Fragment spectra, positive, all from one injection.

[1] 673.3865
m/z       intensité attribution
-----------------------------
315.107   100
381.258   100       C20H38NaO5+
527.330   44
503.241   41        C22H40NaO11+
211.133   22
504.251   21
340.281   15
357.196   15
528.295   14
240.092   11
425.221   11
147.070   10
371.157   10        C14H27O11+
187.061   9         C8H11O5+
367.134   8
496.187   8
485.231   8         C22H38NaO10+
383.258   5
671.345   5
Ion formula probably C32H58NaO13+. This scan alone may not settle the call. tR 4.5 min.
Possible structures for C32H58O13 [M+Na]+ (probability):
  Rha-Rha-C10-C10, CCCCCCCC(CC(=O)O)OC(=O)CC(CCCCCCC)OC1OC(C)C(O)C(O)C1OC1OC(C)C(O)C(O)C1O 30%
  CCCCCCCC(CC(=O)O)OC(=O)CC(CCCCCCC)OC1(OC2OC(C)C(O)C(O)C2O)COC(C)C(O)C1O 4%
  CCCCCCCC(CC(=O)O)OC(=O)CC(CCCCCCC)OC1OC(C)C(O)C(OC2OC(C)C(O)C(O)C2O)C1O 4%
  other 62%

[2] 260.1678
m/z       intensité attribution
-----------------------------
260.164   100       C16H22NO2+ (precursor)
175.061   48
186.052   18
188.073   11
147.068   11
146.058   11        C9H8NO+
176.066   5
258.152   4
174.058   3
187.059   3
189.075   3
133.049   2
C16H22NO2+; most likely C16H21NO2 as [M+H]+. No structure assigned. tR 4.5 min.
Possible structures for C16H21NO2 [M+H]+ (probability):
  2-heptyl-3-hydroxy-4(1H)-Quinolone, CCCCCCCc1nc2ccccc2c(O)c1O 38%
  other 62%

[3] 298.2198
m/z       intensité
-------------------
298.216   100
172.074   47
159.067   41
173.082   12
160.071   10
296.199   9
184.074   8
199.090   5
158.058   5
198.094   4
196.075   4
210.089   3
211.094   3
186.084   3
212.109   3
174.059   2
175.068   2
The ion is C20H28NO+. This scan alone may not settle the call. tR 4.6 min.

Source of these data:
Organism: Pseudomonas aeruginosa
Instrument: microTOF LC
Study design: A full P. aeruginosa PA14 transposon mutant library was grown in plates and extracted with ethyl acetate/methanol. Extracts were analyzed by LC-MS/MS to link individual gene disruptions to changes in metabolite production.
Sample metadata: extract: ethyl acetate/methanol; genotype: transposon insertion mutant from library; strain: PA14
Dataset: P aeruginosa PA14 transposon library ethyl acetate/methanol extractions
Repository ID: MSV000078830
